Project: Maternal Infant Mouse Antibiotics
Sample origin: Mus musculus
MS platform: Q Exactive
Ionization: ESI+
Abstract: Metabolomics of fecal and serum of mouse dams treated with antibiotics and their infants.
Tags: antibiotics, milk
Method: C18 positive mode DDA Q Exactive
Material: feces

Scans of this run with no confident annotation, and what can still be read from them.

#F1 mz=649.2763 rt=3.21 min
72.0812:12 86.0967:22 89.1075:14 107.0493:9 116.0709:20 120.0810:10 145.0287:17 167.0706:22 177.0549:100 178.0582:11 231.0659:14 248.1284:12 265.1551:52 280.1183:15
Ion C35H41N2O10+, likely [M+H]+ of C35H40N2O10; structure open.
Assigned peaks: 72.0812: C4H10N+; 86.0967: C5H12N+; 89.1075: C4H13N2+; 107.0493: C7H7O+; 116.0709: C5H10NO2+; 120.0810: C8H10N+; 145.0287: C9H5O2+; 167.0706: C9H11O3+; 177.0549: C10H9O3+; 231.0659: C13H11O4+; 248.1284: C14H18NO3+; 265.1551: C14H21N2O3+; 280.1183: C14H18NO5+

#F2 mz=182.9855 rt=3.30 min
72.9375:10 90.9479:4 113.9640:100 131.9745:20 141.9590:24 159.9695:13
Likely inorganic or metal-containing ion.

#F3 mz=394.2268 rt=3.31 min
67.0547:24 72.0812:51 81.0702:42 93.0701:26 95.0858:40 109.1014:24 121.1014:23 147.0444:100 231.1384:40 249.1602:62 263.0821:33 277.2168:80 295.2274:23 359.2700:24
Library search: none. Formula: undetermined. Small ions: 121.1014 C9H13+, 109.1014 C8H13+, 95.0858 C7H11+, 93.0701 C7H9+, 81.0702 C6H9+, 72.0812 C4H10N+, 67.0547 C5H7+.

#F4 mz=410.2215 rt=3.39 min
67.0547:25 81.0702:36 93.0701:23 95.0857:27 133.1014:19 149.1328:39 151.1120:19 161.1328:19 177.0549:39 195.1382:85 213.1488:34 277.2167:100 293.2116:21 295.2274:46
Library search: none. Formula: undetermined. Small ions: 161.1328 C12H17+, 151.1120 C10H15O+, 149.1328 C11H17+, 133.1014 C10H13+, 95.0857 C7H11+, 93.0701 C7H9+, 81.0702 C6H9+, 67.0547 C5H7+.

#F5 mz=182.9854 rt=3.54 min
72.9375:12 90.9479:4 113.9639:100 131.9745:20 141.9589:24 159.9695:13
Likely inorganic or metal-containing ion.

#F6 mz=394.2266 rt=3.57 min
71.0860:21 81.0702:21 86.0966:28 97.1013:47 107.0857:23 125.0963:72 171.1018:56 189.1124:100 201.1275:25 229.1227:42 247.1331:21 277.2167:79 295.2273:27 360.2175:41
Ion formula probably C18H36NO6S+. This ion alone may not settle the call.
Assigned peaks: 71.0860: C5H11+; 81.0702: C6H9+; 86.0966: C5H12N+; 97.1013: C7H13+; 107.0857: C8H11+; 125.0963: C8H13O+; 171.1018: C9H15O3+; 189.1124: C9H17O4+; 201.1275: C14H17O+; 229.1227: C15H17O2+; 247.1331: C15H19O3+; 295.2273: C18H31O3+

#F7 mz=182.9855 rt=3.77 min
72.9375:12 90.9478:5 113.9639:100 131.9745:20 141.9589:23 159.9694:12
Likely inorganic or metal-containing ion.

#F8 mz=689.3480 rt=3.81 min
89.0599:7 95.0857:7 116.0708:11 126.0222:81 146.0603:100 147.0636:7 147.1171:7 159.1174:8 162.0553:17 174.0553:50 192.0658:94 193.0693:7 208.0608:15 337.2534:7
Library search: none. Formula: undetermined. Small ions: 159.1174 C12H15+, 147.1171 C11H15+, 116.0708 C5H10NO2+, 95.0857 C7H11+, 89.0599 C4H9O2+.

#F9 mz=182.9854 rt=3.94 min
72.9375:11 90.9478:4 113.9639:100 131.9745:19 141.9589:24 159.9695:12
Likely inorganic or metal-containing ion.

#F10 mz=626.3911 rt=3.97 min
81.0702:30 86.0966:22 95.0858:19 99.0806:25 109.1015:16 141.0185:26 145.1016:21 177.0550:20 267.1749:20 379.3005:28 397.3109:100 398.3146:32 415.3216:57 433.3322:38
Ion formula probably C33H56NO10+.
Assigned peaks: 81.0702: C6H9+; 95.0858: C7H11+; 99.0806: C6H11O+; 109.1015: C8H13+; 141.0185: C6H5O4+; 145.1016: C11H13+; 177.0550: C10H9O3+; 267.1749: C19H23O+; 397.3109: C27H41O2+; 415.3216: C27H43O3+; 433.3322: C27H45O4+

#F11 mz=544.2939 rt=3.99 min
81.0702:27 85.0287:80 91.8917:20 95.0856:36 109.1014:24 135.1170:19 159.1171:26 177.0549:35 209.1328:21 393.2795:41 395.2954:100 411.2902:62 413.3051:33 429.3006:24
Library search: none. Formula: undetermined. Small ions: 159.1171 C12H15+, 135.1170 C10H15+, 109.1014 C8H13+, 95.0856 C7H11+, 85.0287 C4H5O2+, 81.0702 C6H9+.

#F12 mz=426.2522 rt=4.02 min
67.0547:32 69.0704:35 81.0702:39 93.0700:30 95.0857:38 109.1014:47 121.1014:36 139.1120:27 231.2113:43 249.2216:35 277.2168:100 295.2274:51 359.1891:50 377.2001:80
Ion C19H40NO7S+, likely [M+NH4]+ of C19H36O7S; structure open.
Assigned peaks: 67.0547: C5H7+; 69.0704: C5H9+; 81.0702: C6H9+; 93.0700: C7H9+; 95.0857: C7H11+; 109.1014: C8H13+; 121.1014: C9H13+; 139.1120: C9H15O+; 231.2113: C17H27+; 249.2216: C17H29O+; 277.2168: C18H29O2+; 295.2274: C18H31O3+; 359.1891: C18H31O5S+; 377.2001: C18H33O6S+

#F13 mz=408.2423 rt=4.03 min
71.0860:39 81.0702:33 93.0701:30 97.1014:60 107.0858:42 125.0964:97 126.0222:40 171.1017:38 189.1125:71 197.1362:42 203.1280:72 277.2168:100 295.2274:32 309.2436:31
Ion formula probably C19H38NO6S+. This ion alone may not settle the call.
Assigned peaks: 71.0860: C5H11+; 81.0702: C6H9+; 93.0701: C7H9+; 97.1014: C7H13+; 107.0858: C8H11+; 125.0964: C8H13O+; 126.0222: C2H8NO3S+; 171.1017: C9H15O3+; 189.1125: C9H17O4+; 197.1362: C12H21S+; 203.1280: C10H19O4+; 277.2168: C18H29O2+; 295.2274: C18H31O3+; 309.2436: C19H33O3+

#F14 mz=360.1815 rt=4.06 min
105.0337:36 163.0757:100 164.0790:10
[M+NH4]+ of C20H22O5; probably Di(propylene glycol) dibenzoate, CC(COCC(C)OC(=O)c1ccccc1)OC(=O)c1ccccc1 or a near isomer. Likely class: Benzene and substituted derivatives.
Possible structures for C20H22O5 [M+NH4]+ (probability): Di(propylene glycol) dibenzoate, CC(COCC(C)OC(=O)c1ccccc1)OC(=O)c1ccccc1, p=0.31; 2-(2-benzoyloxypropoxy)propyl benzoate, CC(COC(=O)c1ccccc1)OCC(C)OC(=O)c1ccccc1, p=0.14; 2-(1-benzoyloxypropan-2-yloxy)propyl benzoate, CC(COC(=O)c1ccccc1)OC(C)COC(=O)c1ccccc1, p=0.06; 3-(3-benzoyloxypropoxy)propyl benzoate, O=C(OCCCOCCCOC(=O)c1ccccc1)c1ccccc1, p=0.04; other, p=0.45
Assigned peaks: 105.0337: C7H5O+; 163.0757: C10H11O2+

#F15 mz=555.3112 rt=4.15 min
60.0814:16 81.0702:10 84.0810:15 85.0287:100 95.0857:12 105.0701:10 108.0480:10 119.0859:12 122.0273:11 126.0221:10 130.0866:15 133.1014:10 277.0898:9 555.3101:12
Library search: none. Ranked ion formulas (unconfirmed): C28H47N2O7S+ 0.60. Under C28H47N2O7S+: assigned ions: 277.0898 C15H17O3S+, 133.1014 C10H13+, 130.0866 C6H12NO2+, 126.0221 C2H8NO3S+, 122.0273 C3H8NO2S+, 119.0859 C9H11+, 108.0480 C3H10NOS+, 105.0701 C8H9+, 95.0857 C7H11+, 85.0287 C4H5O2+, 84.0810 C5H10N+, 81.0702 C6H9+, 60.0814 C3H10N+.

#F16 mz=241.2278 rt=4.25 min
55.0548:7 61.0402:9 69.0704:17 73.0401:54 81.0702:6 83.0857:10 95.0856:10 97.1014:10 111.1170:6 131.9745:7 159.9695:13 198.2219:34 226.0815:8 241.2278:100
Ion C14H29N2O+, likely [M+H]+ of C14H28N2O; structure open.
Possible structures for C14H28N2O [M+H]+ (probability): 5,5-dipentyl-1,3-diazinan-2-one, CCCCCC1(CCCCC)CNC(=O)NC1, p=0.08; 4-undecylimidazolidin-2-one, CCCCCCCCCCCC1CNC(=O)N1, p=0.08; other, p=0.84
Assigned peaks: 55.0548: C4H7+; 69.0704: C5H9+; 73.0401: C2H5N2O+; 81.0702: C6H9+; 83.0857: C6H11+; 95.0856: C7H11+; 97.1014: C7H13+; 111.1170: C8H15+; 198.2219: C13H28N+; 241.2278: C14H29N2O+ (precursor)

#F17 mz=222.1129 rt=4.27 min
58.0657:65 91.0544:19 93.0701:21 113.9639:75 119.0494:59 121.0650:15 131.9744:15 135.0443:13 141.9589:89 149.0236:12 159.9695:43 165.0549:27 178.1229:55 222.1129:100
Ion formula probably C12H16NO3+.
Assigned peaks: 58.0657: C3H8N+; 91.0544: C7H7+; 93.0701: C7H9+; 119.0494: C8H7O+; 121.0650: C8H9O+; 135.0443: C8H7O2+; 149.0236: C8H5O3+; 165.0549: C9H9O3+; 178.1229: C11H16NO+; 222.1129: C12H16NO3+ (precursor)

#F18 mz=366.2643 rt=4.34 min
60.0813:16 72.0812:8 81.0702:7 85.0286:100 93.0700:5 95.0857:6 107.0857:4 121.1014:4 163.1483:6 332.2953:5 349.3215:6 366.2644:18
A weak lead: CAR 14:3, C21H35NO4, [M+H]+.
Assigned peaks: 60.0813: C3H10N+; 72.0812: C4H10N+; 81.0702: C6H9+; 85.0286: C4H5O2+; 93.0700: C7H9+; 95.0857: C7H11+; 107.0857: C8H11+; 121.1014: C9H13+; 163.1483: C12H19+; 366.2644: C21H36NO4+ (precursor)

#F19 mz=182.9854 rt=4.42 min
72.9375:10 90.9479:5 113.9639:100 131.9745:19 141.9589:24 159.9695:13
Likely inorganic or metal-containing ion.

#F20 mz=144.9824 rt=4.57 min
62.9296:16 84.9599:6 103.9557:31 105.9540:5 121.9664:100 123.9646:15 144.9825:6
Likely inorganic or metal-containing ion.

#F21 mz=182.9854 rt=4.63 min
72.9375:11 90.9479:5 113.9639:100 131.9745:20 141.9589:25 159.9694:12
Likely inorganic or metal-containing ion.

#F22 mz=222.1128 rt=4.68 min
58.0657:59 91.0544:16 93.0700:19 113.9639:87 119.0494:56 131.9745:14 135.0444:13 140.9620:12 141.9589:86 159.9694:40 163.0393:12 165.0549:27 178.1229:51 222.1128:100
Ion formula probably C12H16NO3+.
Assigned peaks: 58.0657: C3H8N+; 91.0544: C7H7+; 93.0700: C7H9+; 119.0494: C8H7O+; 135.0444: C8H7O2+; 163.0393: C9H7O3+; 165.0549: C9H9O3+; 178.1229: C11H16NO+; 222.1128: C12H16NO3+ (precursor)

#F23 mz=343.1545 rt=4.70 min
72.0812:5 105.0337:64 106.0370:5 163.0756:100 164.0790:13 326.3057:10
[M+H]+ of C20H22O5; probably Di(propylene glycol) dibenzoate, CC(COCC(C)OC(=O)c1ccccc1)OC(=O)c1ccccc1 or a near isomer. Likely class: Benzene and substituted derivatives.
Possible structures for C20H22O5 [M+H]+ (probability): Di(propylene glycol) dibenzoate, CC(COCC(C)OC(=O)c1ccccc1)OC(=O)c1ccccc1, p=0.30; 2-(2-benzoyloxypropoxy)propyl benzoate, CC(COC(=O)c1ccccc1)OCC(C)OC(=O)c1ccccc1, p=0.11; 3-(3-benzoyloxypropoxy)propyl benzoate, O=C(OCCCOCCCOC(=O)c1ccccc1)c1ccccc1, p=0.10; 2-(1-benzoyloxypropan-2-yloxy)propyl benzoate, CC(COC(=O)c1ccccc1)OC(C)COC(=O)c1ccccc1, p=0.09; other, p=0.40
Assigned peaks: 105.0337: C7H5O+; 163.0756: C10H11O2+

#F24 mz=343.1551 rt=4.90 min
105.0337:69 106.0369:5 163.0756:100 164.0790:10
[M+H]+ of C20H22O5; probably Di(propylene glycol) dibenzoate, CC(COCC(C)OC(=O)c1ccccc1)OC(=O)c1ccccc1 or a near isomer. Likely class: Benzene and substituted derivatives.
Possible structures for C20H22O5 [M+H]+ (probability): Di(propylene glycol) dibenzoate, CC(COCC(C)OC(=O)c1ccccc1)OC(=O)c1ccccc1, p=0.31; 2-(2-benzoyloxypropoxy)propyl benzoate, CC(COC(=O)c1ccccc1)OCC(C)OC(=O)c1ccccc1, p=0.11; 3-(3-benzoyloxypropoxy)propyl benzoate, O=C(OCCCOCCCOC(=O)c1ccccc1)c1ccccc1, p=0.10; 2-(1-benzoyloxypropan-2-yloxy)propyl benzoate, CC(COC(=O)c1ccccc1)OC(C)COC(=O)c1ccccc1, p=0.09; other, p=0.39
Assigned peaks: 105.0337: C7H5O+; 163.0756: C10H11O2+

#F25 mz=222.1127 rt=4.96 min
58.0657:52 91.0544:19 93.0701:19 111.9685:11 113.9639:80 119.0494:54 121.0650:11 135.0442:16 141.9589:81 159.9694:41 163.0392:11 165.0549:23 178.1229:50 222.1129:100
Ion formula probably C12H16NO3+.
Assigned peaks: 58.0657: C3H8N+; 91.0544: C7H7+; 93.0701: C7H9+; 119.0494: C8H7O+; 121.0650: C8H9O+; 135.0442: C8H7O2+; 163.0392: C9H7O3+; 165.0549: C9H9O3+; 178.1229: C11H16NO+; 222.1129: C12H16NO3+ (precursor)

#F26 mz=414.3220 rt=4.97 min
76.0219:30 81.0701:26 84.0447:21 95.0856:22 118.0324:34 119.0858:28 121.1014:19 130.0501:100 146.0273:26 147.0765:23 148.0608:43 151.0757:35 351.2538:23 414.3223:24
[M+H]+ of C23H43NO5; probably Glu-C18:0, CCCCCCCCCCCCCCCCCC(=O)NC(CCC(=O)O)C(=O)O or a near isomer.
Possible structures for C23H43NO5 [M+H]+ (probability): Glu-C18:0, CCCCCCCCCCCCCCCCCC(=O)NC(CCC(=O)O)C(=O)O, p=0.35; other, p=0.65
Assigned peaks: 81.0701: C6H9+; 84.0447: C4H6NO+; 95.0856: C7H11+; 119.0858: C9H11+; 121.1014: C9H13+; 130.0501: C5H8NO3+; 148.0608: C5H10NO4+; 151.0757: C9H11O2+; 351.2538: C21H35O4+; 414.3223: C23H44NO5+ (precursor)

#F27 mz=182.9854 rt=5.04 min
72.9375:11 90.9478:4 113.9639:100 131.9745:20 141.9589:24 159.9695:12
Likely inorganic or metal-containing ion.

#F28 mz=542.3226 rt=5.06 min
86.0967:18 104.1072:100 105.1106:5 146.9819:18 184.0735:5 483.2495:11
Ion C26H50NNaO7P+, likely [M+Na]+ of C26H50NO7P; structure open. Likely class: Glycerophospholipids.
Assigned peaks: 86.0967: C5H12N+; 104.1072: C5H14NO+; 146.9819: C2H5NaO4P+; 483.2495: C23H41NaO7P+

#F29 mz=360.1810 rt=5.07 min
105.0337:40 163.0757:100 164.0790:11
[M+NH4]+ of C20H22O5; probably Di(propylene glycol) dibenzoate, CC(COCC(C)OC(=O)c1ccccc1)OC(=O)c1ccccc1 or a near isomer. Likely class: Benzene and substituted derivatives.
Possible structures for C20H22O5 [M+NH4]+ (probability): Di(propylene glycol) dibenzoate, CC(COCC(C)OC(=O)c1ccccc1)OC(=O)c1ccccc1, p=0.31; 2-(2-benzoyloxypropoxy)propyl benzoate, CC(COC(=O)c1ccccc1)OCC(C)OC(=O)c1ccccc1, p=0.14; 2-(1-benzoyloxypropan-2-yloxy)propyl benzoate, CC(COC(=O)c1ccccc1)OC(C)COC(=O)c1ccccc1, p=0.06; 3-(3-benzoyloxypropoxy)propyl benzoate, O=C(OCCCOCCCOC(=O)c1ccccc1)c1ccccc1, p=0.04; other, p=0.45
Assigned peaks: 105.0337: C7H5O+; 163.0757: C10H11O2+
